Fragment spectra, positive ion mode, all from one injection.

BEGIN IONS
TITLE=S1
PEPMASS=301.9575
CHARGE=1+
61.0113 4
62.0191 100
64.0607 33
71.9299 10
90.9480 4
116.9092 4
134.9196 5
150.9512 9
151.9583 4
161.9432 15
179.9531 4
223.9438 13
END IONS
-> Reads as inorganic or metal-containing ion. This scan alone may not settle the call. RT = 1.5 min

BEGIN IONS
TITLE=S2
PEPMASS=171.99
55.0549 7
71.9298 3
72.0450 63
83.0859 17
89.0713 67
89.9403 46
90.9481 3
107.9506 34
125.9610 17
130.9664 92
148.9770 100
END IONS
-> Reads as inorganic or metal-containing ion. RT = 1.5 min

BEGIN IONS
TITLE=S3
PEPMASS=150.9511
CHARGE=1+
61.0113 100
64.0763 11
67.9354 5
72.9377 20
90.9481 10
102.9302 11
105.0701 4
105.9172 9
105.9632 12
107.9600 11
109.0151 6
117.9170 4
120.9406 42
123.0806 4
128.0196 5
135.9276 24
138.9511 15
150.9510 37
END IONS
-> Reads as inorganic or metal-containing ion. This scan alone may not settle the call. RT = 1.5 min

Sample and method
Species: Euphorbiaceae
Acquired on: Q-Exactive Plus
Preparation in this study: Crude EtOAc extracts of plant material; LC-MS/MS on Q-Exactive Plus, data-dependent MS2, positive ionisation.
Extract: ethyl acetate
Material: plant crude extract
Method: Q-Exactive Plus, ddMS2, positive mode
Setting: New Caledonia
Dataset: New Caledonian Euphorbiaceae part2
Accession: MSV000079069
